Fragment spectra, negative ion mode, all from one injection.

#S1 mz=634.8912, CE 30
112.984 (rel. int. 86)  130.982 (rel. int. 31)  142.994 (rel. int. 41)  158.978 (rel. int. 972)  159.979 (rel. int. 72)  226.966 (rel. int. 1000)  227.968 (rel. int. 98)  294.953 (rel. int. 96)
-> Likely inorganic or metal-containing ion. RT 63 s.

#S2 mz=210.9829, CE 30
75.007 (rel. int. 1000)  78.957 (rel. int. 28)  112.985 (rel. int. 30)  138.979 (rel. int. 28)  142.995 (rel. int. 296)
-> Likely inorganic or metal-containing ion. A better scan would help confirm this. RT 64 s.

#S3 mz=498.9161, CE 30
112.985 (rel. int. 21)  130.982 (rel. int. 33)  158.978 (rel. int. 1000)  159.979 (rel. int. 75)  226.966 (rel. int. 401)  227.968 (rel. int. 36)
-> Likely inorganic or metal-containing ion. RT 63 s.

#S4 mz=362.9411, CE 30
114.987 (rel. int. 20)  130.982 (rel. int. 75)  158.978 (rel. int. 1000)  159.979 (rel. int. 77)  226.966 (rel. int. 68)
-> Likely inorganic or metal-containing ion. RT 62 s.

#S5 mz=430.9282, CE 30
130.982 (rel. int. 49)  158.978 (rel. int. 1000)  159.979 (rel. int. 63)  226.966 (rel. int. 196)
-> Likely inorganic or metal-containing ion. RT 62 s.

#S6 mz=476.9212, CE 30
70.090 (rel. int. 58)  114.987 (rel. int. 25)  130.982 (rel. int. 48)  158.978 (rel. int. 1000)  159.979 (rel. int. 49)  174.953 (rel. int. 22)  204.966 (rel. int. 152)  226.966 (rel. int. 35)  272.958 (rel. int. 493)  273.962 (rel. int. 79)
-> Likely inorganic or metal-containing ion. RT 62 s.

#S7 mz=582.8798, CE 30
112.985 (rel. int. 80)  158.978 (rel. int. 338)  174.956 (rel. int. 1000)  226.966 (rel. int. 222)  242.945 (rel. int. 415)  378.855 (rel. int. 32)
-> Likely inorganic or metal-containing ion. RT 63 s.

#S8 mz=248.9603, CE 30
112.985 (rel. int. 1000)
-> Likely salt cluster ion: C4O4F6Na-. RT 62 s.

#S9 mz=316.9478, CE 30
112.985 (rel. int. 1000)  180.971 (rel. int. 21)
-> Likely salt cluster ion: C5H5O10Na4-. RT 62 s.

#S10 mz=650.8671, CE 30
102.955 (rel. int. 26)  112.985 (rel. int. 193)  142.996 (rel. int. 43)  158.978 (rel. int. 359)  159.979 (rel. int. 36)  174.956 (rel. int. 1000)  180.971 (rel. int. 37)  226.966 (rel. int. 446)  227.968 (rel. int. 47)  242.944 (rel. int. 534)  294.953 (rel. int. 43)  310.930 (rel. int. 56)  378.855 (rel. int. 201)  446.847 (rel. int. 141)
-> Likely inorganic or metal-containing ion. RT 64 s.

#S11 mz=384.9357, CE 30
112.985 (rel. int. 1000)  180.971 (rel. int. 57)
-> Likely salt cluster ion: C6O6F9Na2-. RT 63 s.

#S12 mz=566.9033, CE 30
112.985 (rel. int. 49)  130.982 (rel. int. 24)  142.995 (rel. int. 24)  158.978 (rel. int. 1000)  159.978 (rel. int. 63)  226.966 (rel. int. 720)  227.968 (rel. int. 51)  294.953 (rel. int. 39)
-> Likely inorganic or metal-containing ion. RT 63 s.

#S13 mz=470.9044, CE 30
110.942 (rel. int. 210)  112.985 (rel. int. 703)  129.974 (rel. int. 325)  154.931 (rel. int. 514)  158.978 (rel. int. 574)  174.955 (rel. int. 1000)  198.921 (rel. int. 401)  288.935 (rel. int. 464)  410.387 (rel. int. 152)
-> Likely inorganic or metal-containing ion. RT 62 s.

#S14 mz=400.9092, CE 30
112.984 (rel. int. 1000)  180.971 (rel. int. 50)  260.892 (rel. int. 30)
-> Likely inorganic or metal-containing ion. RT 63 s.

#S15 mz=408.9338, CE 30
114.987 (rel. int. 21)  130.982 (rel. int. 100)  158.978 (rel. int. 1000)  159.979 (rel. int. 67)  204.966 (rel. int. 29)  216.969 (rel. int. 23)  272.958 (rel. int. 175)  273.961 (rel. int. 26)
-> Likely inorganic or metal-containing ion. RT 62 s.

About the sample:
Species: Homo sapiens
Acquired on: Agilent 6545 QTOF
Sample: genotype: control (empty vector); strain: MDA-MB-231; extract: 80% methanol; material: breast cancer cells; chromatography: Reversed phase; Agilent InfityLab Poroshell 120 SB-C18 (100 x 2.1mm, 2.7um)
Study: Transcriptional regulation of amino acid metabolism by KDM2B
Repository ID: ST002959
